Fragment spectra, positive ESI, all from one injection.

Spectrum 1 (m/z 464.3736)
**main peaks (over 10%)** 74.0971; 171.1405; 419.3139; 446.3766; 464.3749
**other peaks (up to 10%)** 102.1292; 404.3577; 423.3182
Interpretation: Tentative composition C28H50NO4+. Confidence 0.50. Retention 5.0 min.
Assigned peaks: 74.0971: C4H12N+; 419.3139: C26H43O4+ loss of C2H7N; 464.3749: C28H50NO4+ precursor

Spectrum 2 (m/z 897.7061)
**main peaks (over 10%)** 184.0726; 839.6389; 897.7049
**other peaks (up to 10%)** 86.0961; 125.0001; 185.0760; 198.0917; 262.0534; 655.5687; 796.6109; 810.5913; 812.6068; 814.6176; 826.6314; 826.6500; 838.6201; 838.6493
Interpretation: Tentative composition C51H98N2O8P+. Retention 7.3 min.
Assigned peaks: 86.0961: C5H12N+; 184.0726: C5H15NO4P+; 198.0917: C13H12NO+; 655.5687: C43H75O4+; 812.6068: C45H85N2O8P+•; 826.6314: C47H89NO8P+ loss of C4H9N; 826.6500: C51H89NO5P+ loss of H9NO3; 839.6389: C48H90NO8P+•; 897.7049: C51H98N2O8P+ precursor

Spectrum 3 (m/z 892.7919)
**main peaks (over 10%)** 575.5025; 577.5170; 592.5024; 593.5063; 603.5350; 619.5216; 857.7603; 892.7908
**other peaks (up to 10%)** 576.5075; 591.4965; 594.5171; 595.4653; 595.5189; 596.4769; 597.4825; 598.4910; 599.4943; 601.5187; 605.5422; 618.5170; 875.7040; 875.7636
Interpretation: Ion formula C55H106NO7+; adduct and structure open. This scan alone may not settle the call. Confidence 0.97. Retention 9.5 min.
Assigned peaks: 575.5025: C37H67O4+; 577.5170: C37H69O4+; 591.4965: C37H67O5+; 592.5024: C37H68O5+•; 603.5350: C39H71O4+; 618.5170: C39H70O5+•; 857.7603: C55H101O6+ loss of H2O + NH3; 875.7636: C55H103O7+ loss of NH3; 892.7908: C55H106NO7+ precursor

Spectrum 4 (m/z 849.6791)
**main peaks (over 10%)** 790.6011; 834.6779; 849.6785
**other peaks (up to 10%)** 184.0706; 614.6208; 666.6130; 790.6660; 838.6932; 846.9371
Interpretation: Tentative composition C48H95N2NaO6P+. This scan alone may not settle the call. Retention 8.4 min.

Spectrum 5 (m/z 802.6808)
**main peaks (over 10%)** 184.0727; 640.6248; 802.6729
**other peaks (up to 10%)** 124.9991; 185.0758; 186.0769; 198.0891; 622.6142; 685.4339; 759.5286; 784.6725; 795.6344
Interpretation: Tentatively the lipid SM 40:2;O2 (C45H89N2O6P, [M+NH4]+). Another ion of the same compound would help confirm this. Confidence 0.59. Retention 7.6 min.

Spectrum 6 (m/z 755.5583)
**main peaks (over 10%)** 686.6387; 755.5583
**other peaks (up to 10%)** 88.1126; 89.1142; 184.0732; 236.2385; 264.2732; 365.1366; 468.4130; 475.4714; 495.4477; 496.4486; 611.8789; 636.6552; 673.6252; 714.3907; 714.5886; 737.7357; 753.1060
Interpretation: Tentative composition C45H80KO6+. Another ion of the same compound would help confirm this. Retention 9.0 min.

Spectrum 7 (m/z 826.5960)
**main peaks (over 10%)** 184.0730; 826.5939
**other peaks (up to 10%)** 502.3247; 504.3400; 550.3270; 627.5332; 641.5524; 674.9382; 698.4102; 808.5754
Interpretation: Likely formula C46H84NO9P ([M+H]+, ion C46H85NO9P+). Confidence 0.81. Retention 6.2 min.
Assigned peaks: 184.0730: C5H15NO4P+; 627.5332: C41H71O4+; 826.5939: C46H85NO9P+ precursor

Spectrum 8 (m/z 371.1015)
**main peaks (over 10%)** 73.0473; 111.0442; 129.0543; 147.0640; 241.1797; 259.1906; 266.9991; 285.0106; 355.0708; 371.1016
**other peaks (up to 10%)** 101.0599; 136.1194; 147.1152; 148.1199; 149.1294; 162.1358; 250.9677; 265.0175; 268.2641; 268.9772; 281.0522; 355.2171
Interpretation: Reads as siloxane background ion. Confidence 0.95. Retention 12.4 min.

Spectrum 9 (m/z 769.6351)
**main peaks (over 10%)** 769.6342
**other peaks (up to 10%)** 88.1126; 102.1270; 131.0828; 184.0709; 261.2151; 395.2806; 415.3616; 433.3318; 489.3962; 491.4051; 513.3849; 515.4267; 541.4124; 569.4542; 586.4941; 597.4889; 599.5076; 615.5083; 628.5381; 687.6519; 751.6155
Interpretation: By mass alone: 102.1270 C6H16N+, 88.1126 C5H14N+. Retention 9.2 min.

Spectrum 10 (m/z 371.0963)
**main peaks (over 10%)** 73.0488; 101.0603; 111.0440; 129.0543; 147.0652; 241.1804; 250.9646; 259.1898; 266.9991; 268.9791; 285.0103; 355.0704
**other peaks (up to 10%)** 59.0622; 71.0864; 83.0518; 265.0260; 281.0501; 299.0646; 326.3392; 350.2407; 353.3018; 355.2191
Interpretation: Reads as siloxane background ion. Confidence 0.95. Retention 4.8 min.

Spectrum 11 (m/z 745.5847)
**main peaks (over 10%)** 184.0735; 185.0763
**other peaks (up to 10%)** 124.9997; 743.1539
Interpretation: Likely formula C41H81N2O7P ([M+H]+, ion C41H82N2O7P+). Confidence 0.78. Retention 6.0 min.
Assigned peaks: 184.0735: C5H15NO4P+

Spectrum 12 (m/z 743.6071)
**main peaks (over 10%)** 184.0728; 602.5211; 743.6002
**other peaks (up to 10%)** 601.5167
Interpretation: Ion formula C42H84N2O6P+; adduct and structure open. This scan alone may not settle the call. Retention 6.5 min.

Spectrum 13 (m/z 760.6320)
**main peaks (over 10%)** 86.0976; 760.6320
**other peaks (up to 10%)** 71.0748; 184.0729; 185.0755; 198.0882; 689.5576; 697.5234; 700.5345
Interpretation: Ion formula C42H87N3O6P+; adduct and structure open. Confidence 0.95. Retention 5.2 min.
Assigned peaks: 184.0729: C5H15NO4P+; 689.5576: C38H78N2O6P+ loss of C4H9N; 760.6320: C42H87N3O6P+ precursor

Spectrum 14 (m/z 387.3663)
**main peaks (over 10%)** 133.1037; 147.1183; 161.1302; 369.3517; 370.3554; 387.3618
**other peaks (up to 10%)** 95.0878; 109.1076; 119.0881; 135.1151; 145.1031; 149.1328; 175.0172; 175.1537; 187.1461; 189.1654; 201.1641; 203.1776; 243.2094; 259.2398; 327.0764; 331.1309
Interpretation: By mass alone: 149.1328 C11H17+. Retention 6.0 min.

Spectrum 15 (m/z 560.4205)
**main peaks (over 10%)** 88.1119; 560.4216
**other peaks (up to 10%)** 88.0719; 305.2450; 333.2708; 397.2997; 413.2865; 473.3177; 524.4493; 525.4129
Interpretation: By mass alone: 88.1119 C5H14N+. Ranked ion formulas (unconfirmed): C32H60NNaO3P+ 0.08. Retention 4.7 min.

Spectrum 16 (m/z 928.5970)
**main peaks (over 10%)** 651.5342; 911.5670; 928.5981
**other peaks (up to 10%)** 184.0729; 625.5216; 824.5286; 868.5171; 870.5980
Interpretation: Tentatively the lipid PI 40:6 (C49H83O13P, [M+NH4]+). Confidence 0.58. Retention 5.8 min.
Assigned peaks: 184.0729: C5H15NO4P+; 911.5670: C49H84O13P+ loss of NH3; 928.5981: C49H87NO13P+ precursor

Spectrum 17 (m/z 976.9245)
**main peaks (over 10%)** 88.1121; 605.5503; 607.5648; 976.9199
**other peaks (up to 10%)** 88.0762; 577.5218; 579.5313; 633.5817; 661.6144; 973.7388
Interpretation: Tentative composition C62H122NO6+. Confidence 0.70. Retention 11.0 min.
Assigned peaks: 577.5218: C37H69O4+; 579.5313: C37H71O4+; 605.5503: C39H73O4+; 607.5648: C39H75O4+; 633.5817: C41H77O4+; 661.6144: C43H81O4+; 976.9199: C62H122NO6+ precursor

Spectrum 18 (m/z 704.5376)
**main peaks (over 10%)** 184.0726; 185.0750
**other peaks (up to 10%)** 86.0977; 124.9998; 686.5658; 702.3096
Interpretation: Tentative composition C42H75NO5P+. Another ion of the same compound would help confirm this. Confidence 0.65. Retention 5.8 min.
Assigned peaks: 124.9998: C2H6O4P+; 184.0726: C5H15NO4P+

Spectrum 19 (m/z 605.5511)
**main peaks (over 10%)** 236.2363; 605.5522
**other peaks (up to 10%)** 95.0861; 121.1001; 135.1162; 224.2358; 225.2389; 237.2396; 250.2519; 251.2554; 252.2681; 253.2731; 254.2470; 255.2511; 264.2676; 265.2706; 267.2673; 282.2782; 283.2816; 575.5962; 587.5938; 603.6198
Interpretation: By mass alone: 135.1162 C10H15+, 95.0861 C7H11+. Retention 8.5 min.

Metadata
Source: Homo sapiens
Preparation in this study: Serum lipid extraction.
Study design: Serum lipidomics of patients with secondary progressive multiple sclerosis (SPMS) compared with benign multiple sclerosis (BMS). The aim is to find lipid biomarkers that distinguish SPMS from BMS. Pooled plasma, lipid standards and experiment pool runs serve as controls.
Method: LC-QTOF positive mode
Material: serum
Clinical group: benign multiple sclerosis
Title: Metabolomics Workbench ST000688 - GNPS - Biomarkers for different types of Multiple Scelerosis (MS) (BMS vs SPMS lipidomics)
Tags: Metabolomics Workbench, ST000688, MS analysis
